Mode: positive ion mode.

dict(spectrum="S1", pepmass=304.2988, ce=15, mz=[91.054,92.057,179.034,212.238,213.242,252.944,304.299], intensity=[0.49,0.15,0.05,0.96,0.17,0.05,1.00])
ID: Best ion formula, uncertain: C21H38N+. The call may need more than this one scan. Confidence 0.67. It comes off at 1720 s.
Possible structures for C21H38N [M]+ (probability): 0.54 Benzododecinium, CCCCCCCCCCCC[N+](C)(C)Cc1ccccc1 | 0.46 other
Peaks: 304.299 C21H38N+ (precursor) | 212.238 C14H30N+ loss of C7H8 | 91.054 C7H7+

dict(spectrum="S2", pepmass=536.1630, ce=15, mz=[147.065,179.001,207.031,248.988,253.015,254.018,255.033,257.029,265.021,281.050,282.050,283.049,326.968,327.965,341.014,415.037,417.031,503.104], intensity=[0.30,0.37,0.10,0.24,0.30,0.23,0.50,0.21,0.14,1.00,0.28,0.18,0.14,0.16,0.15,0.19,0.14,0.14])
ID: Likely siloxane background ion. Confidence 0.95. It comes off at 1722 s.

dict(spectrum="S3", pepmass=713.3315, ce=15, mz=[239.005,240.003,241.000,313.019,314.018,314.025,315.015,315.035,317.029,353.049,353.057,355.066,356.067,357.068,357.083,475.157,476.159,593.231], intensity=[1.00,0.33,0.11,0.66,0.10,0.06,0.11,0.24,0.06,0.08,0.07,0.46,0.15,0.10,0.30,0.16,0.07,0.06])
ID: Tentative formulas, best first: C42H49O10+ (100% of fragment height). It comes off at 1726 s.

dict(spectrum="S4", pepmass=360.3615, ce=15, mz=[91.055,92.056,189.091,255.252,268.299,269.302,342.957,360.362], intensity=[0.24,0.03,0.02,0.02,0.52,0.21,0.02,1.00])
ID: Tentatively Cetalkonium, CCCCCCCCCCCCCCCC[N+](C)(C)Cc1ccccc1 or a related isomer (C25H46N, [M]+). This scan alone may not settle the call. Confidence 0.58. It comes off at 1726 s.
Possible structures (probability): 0.58 Cetalkonium, CCCCCCCCCCCCCCCC[N+](C)(C)Cc1ccccc1 as [M]+ | 0.03 N-benzyloctadecan-1-amine, CCCCCCCCCCCCCCCCCCNCc1ccccc1 as [M+H]+ | 0.39 other
Peaks: 360.362 C25H46N+ (precursor) | 268.299 C18H38N+ loss of C7H8 | 91.055 C7H7+

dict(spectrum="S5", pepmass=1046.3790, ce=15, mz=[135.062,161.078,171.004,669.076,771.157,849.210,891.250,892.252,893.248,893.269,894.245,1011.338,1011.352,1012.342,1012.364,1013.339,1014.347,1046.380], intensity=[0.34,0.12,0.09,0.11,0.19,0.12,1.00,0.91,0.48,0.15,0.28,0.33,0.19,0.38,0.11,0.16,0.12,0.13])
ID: Losses from the precursor: CH4O to 1014.347, H2O + NH3 to 1011.338. It comes off at 1729 s.

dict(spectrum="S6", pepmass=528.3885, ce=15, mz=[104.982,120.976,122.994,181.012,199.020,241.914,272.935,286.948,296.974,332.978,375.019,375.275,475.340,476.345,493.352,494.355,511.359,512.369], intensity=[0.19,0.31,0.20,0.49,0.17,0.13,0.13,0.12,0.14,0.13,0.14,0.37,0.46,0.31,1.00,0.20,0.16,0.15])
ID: Losses from the precursor: NH3 to 511.359, H2O + NH3 to 493.352. It comes off at 1730 s.

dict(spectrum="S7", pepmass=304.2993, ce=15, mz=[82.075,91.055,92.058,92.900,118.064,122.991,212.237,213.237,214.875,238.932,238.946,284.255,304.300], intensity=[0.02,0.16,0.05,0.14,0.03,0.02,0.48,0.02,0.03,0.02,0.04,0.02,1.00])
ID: Best ion formula, uncertain: C21H38N+. The call may need more than this one scan. Confidence 0.67. It comes off at 1731 s.
Possible structures for C21H38N [M]+ (probability): 0.54 Benzododecinium, CCCCCCCCCCCC[N+](C)(C)Cc1ccccc1 | 0.46 other
Peaks: 304.300 C21H38N+ (precursor) | 212.237 C14H30N+ loss of C7H8 | 91.055 C7H7+

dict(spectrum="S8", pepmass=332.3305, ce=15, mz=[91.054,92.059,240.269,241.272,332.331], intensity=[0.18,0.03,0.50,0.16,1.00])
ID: Tentatively Benzyl-dimethyl-tetradecylammonium, CCCCCCCCCCCCCC[N+](C)(C)Cc1ccccc1 or a related isomer (C23H42N, [M]+). The call may need more than this one scan. Confidence 0.61. It comes off at 1731 s.
Possible structures for C23H42N [M]+ (probability): 0.61 Benzyl-dimethyl-tetradecylammonium, CCCCCCCCCCCCCC[N+](C)(C)Cc1ccccc1 | 0.39 other
Peaks: 332.331 C23H42N+ (precursor) | 240.269 C16H34N+ loss of C7H8 | 91.054 C7H7+

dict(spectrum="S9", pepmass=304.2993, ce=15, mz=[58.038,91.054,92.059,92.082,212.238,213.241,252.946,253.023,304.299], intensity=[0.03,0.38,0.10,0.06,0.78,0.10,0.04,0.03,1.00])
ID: Best ion formula, uncertain: C21H38N+. The call may need more than this one scan. Confidence 0.69. It comes off at 1732 s.
Possible structures for C21H38N [M]+ (probability): 0.54 Benzododecinium, CCCCCCCCCCCC[N+](C)(C)Cc1ccccc1 | 0.46 other
Peaks: 304.299 C21H38N+ (precursor) | 212.238 C14H30N+ loss of C7H8 | 91.054 C7H7+

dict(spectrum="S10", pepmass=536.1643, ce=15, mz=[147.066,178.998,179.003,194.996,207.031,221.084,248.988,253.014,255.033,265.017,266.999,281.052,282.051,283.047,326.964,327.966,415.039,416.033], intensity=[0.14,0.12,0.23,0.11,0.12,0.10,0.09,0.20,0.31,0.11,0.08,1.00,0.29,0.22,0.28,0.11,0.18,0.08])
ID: Likely siloxane background ion. This scan alone may not settle the call. Confidence 0.93. It comes off at 1733 s.

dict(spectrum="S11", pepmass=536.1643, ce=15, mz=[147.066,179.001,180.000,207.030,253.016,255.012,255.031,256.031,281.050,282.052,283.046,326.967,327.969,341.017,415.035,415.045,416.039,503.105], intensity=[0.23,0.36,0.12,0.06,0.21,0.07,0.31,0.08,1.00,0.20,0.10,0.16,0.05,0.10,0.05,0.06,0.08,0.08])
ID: Likely siloxane background ion. Confidence 0.95. It comes off at 1733 s.

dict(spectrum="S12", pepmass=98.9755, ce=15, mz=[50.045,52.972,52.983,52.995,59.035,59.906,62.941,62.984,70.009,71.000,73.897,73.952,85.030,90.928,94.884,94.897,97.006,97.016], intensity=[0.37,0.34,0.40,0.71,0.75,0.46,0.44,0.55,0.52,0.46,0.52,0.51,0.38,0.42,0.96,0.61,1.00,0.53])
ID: Unassigned. The spectrum may be mixed. It comes off at 1735 s.

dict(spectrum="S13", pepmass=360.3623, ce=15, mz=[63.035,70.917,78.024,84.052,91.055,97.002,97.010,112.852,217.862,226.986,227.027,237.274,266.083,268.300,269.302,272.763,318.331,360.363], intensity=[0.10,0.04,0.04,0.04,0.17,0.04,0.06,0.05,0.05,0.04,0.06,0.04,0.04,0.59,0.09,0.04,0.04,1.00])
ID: Tentatively Cetalkonium, CCCCCCCCCCCCCCCC[N+](C)(C)Cc1ccccc1 or a related isomer (C25H46N, [M]+). Confidence 0.62. It comes off at 1736 s.
Possible structures for C25H46N [M]+ (probability): 0.62 Cetalkonium, CCCCCCCCCCCCCCCC[N+](C)(C)Cc1ccccc1 | 0.38 other
Peaks: 360.363 C25H46N+ (precursor) | 268.300 C18H38N+ loss of C7H8 | 91.055 C7H7+

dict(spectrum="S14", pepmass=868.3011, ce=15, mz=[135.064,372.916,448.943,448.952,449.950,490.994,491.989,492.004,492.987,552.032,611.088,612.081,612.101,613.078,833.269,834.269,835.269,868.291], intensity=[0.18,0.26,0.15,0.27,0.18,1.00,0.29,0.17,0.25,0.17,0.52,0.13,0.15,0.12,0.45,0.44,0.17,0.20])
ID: Losses from the precursor: H2O + NH3 to 833.269. It comes off at 1736 s.

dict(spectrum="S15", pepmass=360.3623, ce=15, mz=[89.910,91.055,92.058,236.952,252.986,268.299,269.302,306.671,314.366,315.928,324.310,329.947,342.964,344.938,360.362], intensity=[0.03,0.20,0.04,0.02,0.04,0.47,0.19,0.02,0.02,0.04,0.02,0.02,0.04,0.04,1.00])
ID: Tentatively Cetalkonium, CCCCCCCCCCCCCCCC[N+](C)(C)Cc1ccccc1 or a related isomer (C25H46N, [M]+). Class: Benzene and substituted derivatives. This scan alone may not settle the call. Confidence 0.58. It comes off at 1736 s.
Possible structures for C25H46N [M]+ (probability): 0.58 Cetalkonium, CCCCCCCCCCCCCCCC[N+](C)(C)Cc1ccccc1 | 0.42 other
Peaks: 360.362 C25H46N+ (precursor) | 268.299 C18H38N+ loss of C7H8 | 91.055 C7H7+

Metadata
Instrument: Waters SYNAPT G2-S
